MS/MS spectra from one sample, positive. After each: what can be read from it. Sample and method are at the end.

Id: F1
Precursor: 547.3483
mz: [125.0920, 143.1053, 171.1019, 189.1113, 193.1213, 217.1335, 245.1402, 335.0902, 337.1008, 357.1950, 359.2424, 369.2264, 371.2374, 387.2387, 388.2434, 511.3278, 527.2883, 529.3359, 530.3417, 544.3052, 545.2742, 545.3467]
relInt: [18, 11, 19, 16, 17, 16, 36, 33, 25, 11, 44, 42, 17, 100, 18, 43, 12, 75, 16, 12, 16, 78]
label: [null, "C8H15O2+", "C9H15O3+", "C9H17O4+", "C12H17O2+", null, null, null, null, null, "C19H35O6+", "C20H33O6+", "C20H35O6+", "C20H35O7+", null, "C28H47O8+", null, "C28H49O9+", null, null, null, null]
Result: Tentative composition C28H51O10+. tR 3.9 min.

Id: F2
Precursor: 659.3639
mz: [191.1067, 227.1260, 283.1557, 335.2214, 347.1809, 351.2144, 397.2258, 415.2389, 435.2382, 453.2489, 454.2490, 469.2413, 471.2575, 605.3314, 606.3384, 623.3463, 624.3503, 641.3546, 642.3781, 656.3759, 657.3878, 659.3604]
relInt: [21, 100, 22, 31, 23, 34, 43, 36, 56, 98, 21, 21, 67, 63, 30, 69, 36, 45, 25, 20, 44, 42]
label: ["C12H15O2+", "C12H19O4+", "C15H23O5+", "C20H31O4+", null, "C20H31O5+", null, null, "C24H35O7+", "C24H37O8+", null, "C24H37O9+", "C24H39O9+", "C33H49O10+", null, "C33H51O11+", null, "C33H53O12+", null, null, null, "precursor"]
Result: Tentative composition C33H55O13+. (p = 0.72). tR 3.9 min.

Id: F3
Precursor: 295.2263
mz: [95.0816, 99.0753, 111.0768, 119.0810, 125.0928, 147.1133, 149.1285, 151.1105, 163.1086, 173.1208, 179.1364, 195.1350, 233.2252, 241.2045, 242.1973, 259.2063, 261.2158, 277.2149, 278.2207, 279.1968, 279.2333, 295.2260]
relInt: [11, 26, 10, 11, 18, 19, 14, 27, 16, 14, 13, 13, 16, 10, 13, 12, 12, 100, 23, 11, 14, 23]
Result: The ion is C18H31O3+. tR 3.9 min.

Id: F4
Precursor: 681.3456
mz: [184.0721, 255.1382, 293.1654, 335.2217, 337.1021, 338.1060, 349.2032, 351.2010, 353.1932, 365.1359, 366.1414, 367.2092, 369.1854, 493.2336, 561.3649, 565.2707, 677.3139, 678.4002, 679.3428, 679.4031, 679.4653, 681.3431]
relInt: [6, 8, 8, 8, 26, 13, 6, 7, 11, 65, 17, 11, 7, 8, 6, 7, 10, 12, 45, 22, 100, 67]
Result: Tentative composition C33H54NaO13+. This ion alone may not settle the call. tR 3.9 min.

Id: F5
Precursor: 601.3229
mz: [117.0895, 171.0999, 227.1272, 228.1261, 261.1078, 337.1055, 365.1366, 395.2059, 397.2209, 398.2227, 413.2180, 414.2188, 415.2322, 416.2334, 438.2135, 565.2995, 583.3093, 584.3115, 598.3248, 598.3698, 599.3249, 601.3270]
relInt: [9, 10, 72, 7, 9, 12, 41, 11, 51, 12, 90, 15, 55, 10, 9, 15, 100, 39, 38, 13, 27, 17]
label: ["C6H13O2+", "C9H15O3+", "C12H19O4+", null, null, null, null, "C21H31O7+", "C21H33O7+", null, "C21H33O8+", null, "C21H35O8+", null, null, "C30H45O10+", "C30H47O11+", null, null, null, null, null]
Result: Tentative composition C30H49O12+. (p = 0.53). tR 3.9 min.

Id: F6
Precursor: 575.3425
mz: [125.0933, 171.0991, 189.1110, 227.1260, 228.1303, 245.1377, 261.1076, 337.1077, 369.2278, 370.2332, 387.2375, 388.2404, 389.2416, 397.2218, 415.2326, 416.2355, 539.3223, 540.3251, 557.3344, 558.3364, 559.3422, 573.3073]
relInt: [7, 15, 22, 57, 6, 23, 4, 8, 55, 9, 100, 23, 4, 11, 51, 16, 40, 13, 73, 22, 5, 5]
label: [null, "C9H15O3+", "C9H17O4+", "C12H19O4+", null, "C12H21O5+", null, null, "C20H33O6+", null, "C20H35O7+", null, null, "C21H33O7+", "C21H35O8+", null, "C29H47O9+", null, "C29H49O10+", null, null, null]
Result: Tentative composition C29H51O11+. tR 3.9 min.

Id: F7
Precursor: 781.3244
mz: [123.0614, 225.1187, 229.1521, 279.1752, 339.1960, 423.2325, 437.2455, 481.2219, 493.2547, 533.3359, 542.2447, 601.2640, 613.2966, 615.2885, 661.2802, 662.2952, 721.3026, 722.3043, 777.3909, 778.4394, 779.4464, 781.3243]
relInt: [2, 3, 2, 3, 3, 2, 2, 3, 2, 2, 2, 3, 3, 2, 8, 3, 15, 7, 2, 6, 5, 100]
label: [null, null, null, "C20H23O+", "C22H27O3+", null, "C22H38NaO7+", null, null, null, null, null, null, null, null, null, null, null, null, null, null, "precursor"]
Result: Tentative composition C36H54NaO17+. (p = 0.79). tR 3.9 min.

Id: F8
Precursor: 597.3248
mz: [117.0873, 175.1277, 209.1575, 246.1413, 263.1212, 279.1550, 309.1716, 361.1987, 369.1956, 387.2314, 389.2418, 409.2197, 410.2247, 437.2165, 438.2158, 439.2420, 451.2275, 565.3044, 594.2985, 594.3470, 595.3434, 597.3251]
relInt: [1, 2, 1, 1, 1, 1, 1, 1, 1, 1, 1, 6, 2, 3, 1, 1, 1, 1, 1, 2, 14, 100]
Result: The ion is C29H50NaO11+. A better scan would help confirm this. tR 3.9 min.

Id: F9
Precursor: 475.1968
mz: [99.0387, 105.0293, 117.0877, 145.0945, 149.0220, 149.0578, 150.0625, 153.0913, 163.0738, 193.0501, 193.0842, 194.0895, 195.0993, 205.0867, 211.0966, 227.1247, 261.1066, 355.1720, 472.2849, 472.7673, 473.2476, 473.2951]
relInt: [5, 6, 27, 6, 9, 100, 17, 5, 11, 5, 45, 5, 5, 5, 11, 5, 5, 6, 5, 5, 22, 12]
label: [null, null, null, null, "C8H5O3+", "C9H9O2+", null, "C9H13O2+", "C10H11O2+", "C10H9O4+", "C11H13O3+", null, "C11H15O3+", "C12H13O3+", "C11H15O4+", "C12H19O4+", null, "C18H27O7+", null, null, null, null]
Result: C25H31O9+; most likely C25H30O9 as [M+H]+. No structure assigned. Likely class: Benzene and substituted derivatives. A better scan would help confirm this. (p = 0.72). tR 3.9 min.

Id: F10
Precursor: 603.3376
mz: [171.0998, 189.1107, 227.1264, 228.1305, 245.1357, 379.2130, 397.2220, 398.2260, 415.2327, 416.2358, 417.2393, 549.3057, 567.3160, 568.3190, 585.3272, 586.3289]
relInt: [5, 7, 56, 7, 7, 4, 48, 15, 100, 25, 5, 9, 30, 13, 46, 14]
label: ["C9H15O3+", "C9H17O4+", "C12H19O4+", null, "C12H21O5+", "C21H31O6+", "C21H33O7+", null, "C21H35O8+", null, null, "C30H45O9+", "C30H47O10+", null, "C30H49O11+", null]
Result: Tentative composition C30H51O12+. tR 4.0 min.

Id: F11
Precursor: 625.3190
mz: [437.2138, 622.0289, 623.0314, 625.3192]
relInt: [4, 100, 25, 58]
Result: Tentative composition C30H50NaO12+. This ion alone may not settle the call. Some main peaks are unassigned, so the spectrum may be mixed. tR 4.0 min.

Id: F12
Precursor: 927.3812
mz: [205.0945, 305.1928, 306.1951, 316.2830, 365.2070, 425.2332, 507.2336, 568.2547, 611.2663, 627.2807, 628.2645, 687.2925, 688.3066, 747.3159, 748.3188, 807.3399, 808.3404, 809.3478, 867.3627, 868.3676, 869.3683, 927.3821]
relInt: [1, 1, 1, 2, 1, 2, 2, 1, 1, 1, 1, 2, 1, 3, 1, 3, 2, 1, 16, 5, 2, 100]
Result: Neutral losses: C2H4O2 to 867.3627, C6H12O6 to 747.3159. tR 4.0 min.

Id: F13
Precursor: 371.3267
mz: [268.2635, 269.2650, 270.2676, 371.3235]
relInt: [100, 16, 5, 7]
label: ["C17H34NO+", null, null, "precursor"]
Result: Tentative composition C21H43N2O3+. (p = 0.77). tR 4.0 min.

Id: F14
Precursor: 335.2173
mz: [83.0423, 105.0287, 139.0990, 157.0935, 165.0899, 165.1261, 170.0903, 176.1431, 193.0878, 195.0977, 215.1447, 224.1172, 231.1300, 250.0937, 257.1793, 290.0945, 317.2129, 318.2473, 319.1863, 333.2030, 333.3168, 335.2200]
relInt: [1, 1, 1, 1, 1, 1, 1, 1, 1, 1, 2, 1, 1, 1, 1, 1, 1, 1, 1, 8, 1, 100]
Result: Tentative composition C18H32NaO4+. A better scan would help confirm this. tR 4.0 min.

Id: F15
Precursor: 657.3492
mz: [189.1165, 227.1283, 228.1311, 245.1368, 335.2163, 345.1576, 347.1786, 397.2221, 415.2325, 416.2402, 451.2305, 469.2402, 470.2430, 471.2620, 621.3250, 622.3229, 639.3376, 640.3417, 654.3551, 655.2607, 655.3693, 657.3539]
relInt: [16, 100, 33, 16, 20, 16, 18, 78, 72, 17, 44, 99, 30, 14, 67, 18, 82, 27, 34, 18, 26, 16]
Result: Neutral losses: H2O to 639.3376, 2 H2O to 621.3250. Candidate ion formulas, none certain: C31H54NaO13+ (score 0.28, explains 84%); C34H49N4O9+ (score 0.17, explains 81%). tR 4.0 min.

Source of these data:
Organism or sample type: Homo sapiens
MS platform: maXis
Study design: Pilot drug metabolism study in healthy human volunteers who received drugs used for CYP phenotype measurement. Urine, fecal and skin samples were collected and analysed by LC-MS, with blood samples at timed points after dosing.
Material: skin
Clinical group: healthy
Study: DrugMetabolism
Accession: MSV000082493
